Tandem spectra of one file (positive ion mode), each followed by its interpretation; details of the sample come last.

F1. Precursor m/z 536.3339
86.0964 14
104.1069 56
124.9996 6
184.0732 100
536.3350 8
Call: Tentatively the lipid LPC 18:2;O (C26H50NO8P, [M+H]+). It comes off at 5.3 min.
Peak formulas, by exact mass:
- 86.0964 C5H12N+
- 104.1069 C5H14NO+
- 124.9996 C2H6O4P+
- 184.0732 C5H15NO4P+
- 536.3350 precursor

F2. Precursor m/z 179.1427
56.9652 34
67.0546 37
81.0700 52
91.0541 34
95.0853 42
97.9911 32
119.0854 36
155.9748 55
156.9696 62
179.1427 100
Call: Ion formula C12H19O+; adduct and structure open. It comes off at 5.6 min.
Peak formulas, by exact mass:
- 67.0546 C5H7+ loss of C7H12O
- 81.0700 C6H9+ loss of C6H10O
- 91.0541 C7H7+ loss of C5H12O
- 95.0853 C7H11+ loss of C5H8O
- 119.0854 C9H11+ loss of C3H8O
- 179.1427 precursor

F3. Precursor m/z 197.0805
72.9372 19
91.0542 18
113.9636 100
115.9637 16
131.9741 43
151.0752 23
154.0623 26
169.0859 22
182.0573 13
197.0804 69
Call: Ion C10H13O4+, likely [M+H]+ of C10H12O4; structure open. It comes off at 5.5 min.

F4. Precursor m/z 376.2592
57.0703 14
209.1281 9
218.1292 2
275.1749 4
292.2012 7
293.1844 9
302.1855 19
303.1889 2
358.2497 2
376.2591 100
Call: Likely CC(C)(C)C(=O)Nc1cc(NC(=O)C(C)(C)C)cc(NC(=O)C(C)(C)C)c1 (C21H33N3O3, [M+H]+). It comes off at 5.3 min.
Possible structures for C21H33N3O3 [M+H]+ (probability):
- 0.75 CC(C)(C)C(=O)Nc1cc(NC(=O)C(C)(C)C)cc(NC(=O)C(C)(C)C)c1
- 0.25 other
Peak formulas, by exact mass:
- 57.0703 C4H9+
- 209.1281 C11H17N2O2+ loss of C10H17NO
- 218.1292 C12H16N3O+ loss of C9H18O2
- 275.1749 C16H23N2O2+ loss of C5H11NO
- 292.2012 C16H26N3O2+ loss of C5H8O
- 302.1855 C17H24N3O2+ loss of C4H10O
- 358.2497 C21H32N3O2+ loss of H2O
- 376.2591 precursor

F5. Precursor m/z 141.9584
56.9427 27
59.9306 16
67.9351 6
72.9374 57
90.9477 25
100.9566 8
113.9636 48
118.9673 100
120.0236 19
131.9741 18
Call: Reads as inorganic or metal-containing ion. It comes off at 5.6 min.

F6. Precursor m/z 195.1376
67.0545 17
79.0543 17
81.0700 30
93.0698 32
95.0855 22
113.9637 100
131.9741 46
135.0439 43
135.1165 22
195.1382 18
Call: Ion formula C12H19O2+; adduct and structure open. It comes off at 5.6 min.

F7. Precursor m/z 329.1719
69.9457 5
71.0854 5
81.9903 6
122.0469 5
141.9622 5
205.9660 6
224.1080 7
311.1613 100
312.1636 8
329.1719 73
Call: Best ion formula, uncertain: C18H26NaO4+. May be an in-source fragment. It comes off at 5.7 min.
Peak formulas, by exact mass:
- 71.0854 C5H11+
- 311.1613 C18H24NaO3+ loss of H2O
- 329.1719 precursor

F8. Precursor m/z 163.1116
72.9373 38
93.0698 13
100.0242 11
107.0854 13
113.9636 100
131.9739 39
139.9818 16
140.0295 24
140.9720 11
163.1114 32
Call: Best ion formula, uncertain: C11H15O+. Much of the strong signal is not assigned to this ion. It comes off at 5.4 min.

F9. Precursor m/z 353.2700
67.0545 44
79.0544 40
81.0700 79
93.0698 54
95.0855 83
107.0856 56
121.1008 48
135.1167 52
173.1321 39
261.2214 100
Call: Tentatively the lipid MG 18:3 (C21H36O4, [M+H]+). It comes off at 5.6 min.
Peak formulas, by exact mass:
- 67.0545 C5H7+
- 79.0544 C6H7+
- 81.0700 C6H9+
- 93.0698 C7H9+
- 95.0855 C7H11+
- 107.0856 C8H11+
- 121.1008 C9H13+
- 135.1167 C10H15+
- 173.1321 C13H17+ loss of C8H20O4
- 261.2214 C18H29O+ loss of C3H8O3

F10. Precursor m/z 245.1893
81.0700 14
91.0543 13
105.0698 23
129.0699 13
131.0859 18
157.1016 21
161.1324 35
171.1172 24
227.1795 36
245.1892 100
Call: Tentatively the lipid FA 17:4 (C17H26O2, [M+H-H2O]+). It comes off at 5.4 min.
Peak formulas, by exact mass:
- 81.0700 C6H9+ loss of C11H16O
- 91.0543 C7H7+ loss of C10H18O
- 105.0698 C8H9+ loss of C9H16O
- 129.0699 C10H9+ loss of C7H16O
- 131.0859 C10H11+ loss of C7H14O
- 157.1016 C12H13+ loss of C5H12O
- 161.1324 C12H17+ loss of C5H8O
- 171.1172 C13H15+ loss of C4H10O
- 227.1795 C17H23+ loss of H2O
- 245.1892 precursor

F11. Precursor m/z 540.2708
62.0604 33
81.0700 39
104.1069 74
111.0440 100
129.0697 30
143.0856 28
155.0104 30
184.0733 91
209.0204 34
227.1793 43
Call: Best ion formula, uncertain: C25H44NNaO8P+. Another ion of the same compound would help confirm this. It comes off at 5.6 min.
Peak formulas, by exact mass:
- 62.0604 C2H8NO+
- 81.0700 C6H9+
- 104.1069 C5H14NO+
- 111.0440 C6H7O2+
- 129.0697 C10H9+
- 143.0856 C11H11+
- 227.1793 C17H23+

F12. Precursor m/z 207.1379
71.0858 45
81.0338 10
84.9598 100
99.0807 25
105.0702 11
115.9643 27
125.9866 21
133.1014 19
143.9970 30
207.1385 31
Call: Best ion formula, uncertain: C13H19O2+. A better scan would help confirm this. Much of the strong signal is not assigned to this ion. It comes off at 5.5 min.

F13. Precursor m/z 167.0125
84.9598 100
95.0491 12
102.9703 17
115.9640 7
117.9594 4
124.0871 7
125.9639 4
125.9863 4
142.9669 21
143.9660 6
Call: Reads as inorganic or metal-containing ion. It comes off at 5.6 min.

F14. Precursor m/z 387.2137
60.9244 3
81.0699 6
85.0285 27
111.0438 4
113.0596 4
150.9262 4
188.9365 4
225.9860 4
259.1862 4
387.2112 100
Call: Low-mass fragments fit 113.0596 C6H9O2+, 111.0438 C6H7O2+, 85.0285 C4H5O2+, 81.0699 C6H9+. It comes off at 5.4 min.

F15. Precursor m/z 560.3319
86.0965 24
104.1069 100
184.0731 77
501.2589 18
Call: Neutral losses: C3H9N to 501.2589. Formula candidates: C26H52NNaO8P+ (73% of fragment height); C30H46N3O7+ (70% of fragment height). If right, neutral C26H52NO8P, [M+Na]+. Assuming C26H52NNaO8P+: peaks explained: 501.2589 C23H43NaO8P+, 104.1069 C5H14NO+, 86.0965 C5H12N+. It comes off at 5.6 min.

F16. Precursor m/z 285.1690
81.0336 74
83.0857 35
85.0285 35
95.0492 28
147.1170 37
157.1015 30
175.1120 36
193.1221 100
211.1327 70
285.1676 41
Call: Ion C15H25O5+, likely [M+H]+ of C15H24O5; structure open. It comes off at 5.7 min.
Possible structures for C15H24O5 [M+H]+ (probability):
- 0.11 O=C(CCCCCCCc1ccco1)OCC(O)CO (in silico)
- 0.10 CCC=CCC1C(=O)CCC1CC(=O)OCC(O)CO
- 0.79 other
Peak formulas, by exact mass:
- 81.0336 C5H5O+
- 83.0857 C6H11+
- 85.0285 C4H5O2+
- 95.0492 C6H7O+ loss of C9H18O4
- 147.1170 C11H15+ loss of C4H10O5
- 157.1015 C12H13+ loss of C3H12O5
- 175.1120 C12H15O+ loss of C3H10O4
- 193.1221 C12H17O2+ loss of C3H8O3
- 211.1327 C12H19O3+ loss of C3H6O2
- 285.1676 precursor

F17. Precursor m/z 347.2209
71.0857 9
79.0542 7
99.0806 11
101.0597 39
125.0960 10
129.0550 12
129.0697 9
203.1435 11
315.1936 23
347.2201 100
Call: Ion formula C21H31O4+; adduct and structure open. A better scan would help confirm this. It comes off at 5.7 min.
Peak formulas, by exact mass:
- 71.0857 C5H11+
- 79.0542 C6H7+
- 99.0806 C6H11O+
- 101.0597 C5H9O2+
- 125.0960 C8H13O+
- 129.0550 C6H9O3+
- 129.0697 C10H9+
- 203.1435 C14H19O+ loss of C7H12O3
- 347.2201 precursor

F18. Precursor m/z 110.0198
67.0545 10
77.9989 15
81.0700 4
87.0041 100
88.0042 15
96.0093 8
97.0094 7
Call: Reads as magnesium adduct ion (MgC2H4N3O+). A better scan would help confirm this. It comes off at 5.6 min.

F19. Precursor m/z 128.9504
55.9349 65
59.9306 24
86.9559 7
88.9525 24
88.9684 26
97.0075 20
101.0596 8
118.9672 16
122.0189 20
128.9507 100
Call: Reads as inorganic or metal-containing ion. It comes off at 5.3 min.

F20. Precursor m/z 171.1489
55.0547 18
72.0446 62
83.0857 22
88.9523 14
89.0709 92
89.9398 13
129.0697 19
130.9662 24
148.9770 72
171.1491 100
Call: Tentatively 3-Cyclohexyl-1,1-dimethylurea, CN(C)C(=O)NC1CCCCC1 (C9H18N2O, [M+H]+). It comes off at 5.3 min.
Possible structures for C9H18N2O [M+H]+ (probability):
- 0.58 3-Cyclohexyl-1,1-dimethylurea, CN(C)C(=O)NC1CCCCC1
- 0.42 other
Peak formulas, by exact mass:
- 55.0547 C4H7+ loss of C5H12N2O
- 72.0446 C3H6NO+ loss of C6H13N
- 83.0857 C6H11+ loss of C3H8N2O
- 89.0709 C3H9N2O+ loss of C6H10
- 171.1491 precursor

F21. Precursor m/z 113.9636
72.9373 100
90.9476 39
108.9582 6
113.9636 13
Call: Reads as inorganic or metal-containing ion. It comes off at 5.5 min.

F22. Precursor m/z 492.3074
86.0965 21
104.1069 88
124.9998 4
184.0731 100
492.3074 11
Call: Tentatively the lipid LPC 16:2 (C24H46NO7P, [M+H]+). It comes off at 5.5 min.
Peak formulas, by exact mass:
- 86.0965 C5H12N+
- 104.1069 C5H14NO+
- 124.9998 C2H6O4P+
- 184.0731 C5H15NO4P+
- 492.3074 precursor

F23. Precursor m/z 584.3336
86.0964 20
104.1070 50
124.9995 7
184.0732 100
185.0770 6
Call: Tentatively the lipid LPC 22:6;O (C30H50NO8P, [M+H]+). It comes off at 5.6 min.
Peak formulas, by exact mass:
- 86.0964 C5H12N+
- 104.1070 C5H14NO+
- 124.9995 C2H6O4P+
- 184.0732 C5H15NO4P+

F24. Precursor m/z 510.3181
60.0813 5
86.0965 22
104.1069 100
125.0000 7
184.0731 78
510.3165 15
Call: Tentatively the lipid LPC 16:1;O (C24H48NO8P, [M+H]+). It comes off at 5.4 min.
Peak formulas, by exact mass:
- 60.0813 C3H10N+
- 86.0965 C5H12N+
- 104.1069 C5H14NO+
- 125.0000 C2H6O4P+
- 184.0731 C5H15NO4P+
- 510.3165 precursor

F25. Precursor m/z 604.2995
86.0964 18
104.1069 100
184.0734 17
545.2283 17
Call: Best ion formula, uncertain: C30H48NNaO8P+. Another ion of the same compound would help confirm this. It comes off at 5.7 min.
Peak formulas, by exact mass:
- 86.0964 C5H12N+
- 104.1069 C5H14NO+
- 545.2283 C27H39NaO8P+ loss of C3H9N

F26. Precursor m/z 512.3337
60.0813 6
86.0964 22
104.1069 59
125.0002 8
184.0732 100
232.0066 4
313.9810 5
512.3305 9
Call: Tentatively the lipid LPC 16:0;O (C24H50NO8P, [M+H]+). It comes off at 5.6 min.
Peak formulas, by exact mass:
- 60.0813 C3H10N+
- 86.0964 C5H12N+
- 104.1069 C5H14NO+
- 125.0002 C2H6O4P+
- 184.0732 C5H15NO4P+
- 512.3305 precursor

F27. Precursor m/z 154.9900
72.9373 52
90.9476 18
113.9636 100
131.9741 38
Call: Reads as inorganic or metal-containing ion. It comes off at 5.4 min.

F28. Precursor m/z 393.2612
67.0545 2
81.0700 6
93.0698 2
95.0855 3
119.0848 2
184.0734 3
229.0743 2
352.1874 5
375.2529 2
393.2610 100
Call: Low-mass fragments fit 95.0855 C7H11+, 93.0698 C7H9+, 81.0700 C6H9+, 67.0545 C5H7+. It comes off at 5.6 min.

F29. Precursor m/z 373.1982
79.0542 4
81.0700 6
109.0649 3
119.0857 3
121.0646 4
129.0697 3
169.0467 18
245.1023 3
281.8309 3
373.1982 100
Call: Best ion formula, uncertain: C20H30NaO5+. It comes off at 5.6 min.
Peak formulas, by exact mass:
- 79.0542 C6H7+
- 81.0700 C6H9+
- 109.0649 C7H9O+
- 119.0857 C9H11+
- 121.0646 C8H9O+
- 129.0697 C10H9+
- 169.0467 C6H10NaO4+
- 373.1982 precursor

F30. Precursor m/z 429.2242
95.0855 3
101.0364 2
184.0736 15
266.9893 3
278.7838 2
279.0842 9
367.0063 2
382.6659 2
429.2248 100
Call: Low-mass fragments fit 95.0855 C7H11+. Formula candidates: C23H34NaO6+ (62% of fragment height). It comes off at 5.7 min.

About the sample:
Species: Mus musculus
Mass spectrometer: Q Exactive
Preparation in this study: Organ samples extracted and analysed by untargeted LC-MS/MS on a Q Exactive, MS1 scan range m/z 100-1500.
Material: heart
Sex: female
Project: ABX 3D Mouse Plates 22-28
Keywords: 3DMouse
Accession: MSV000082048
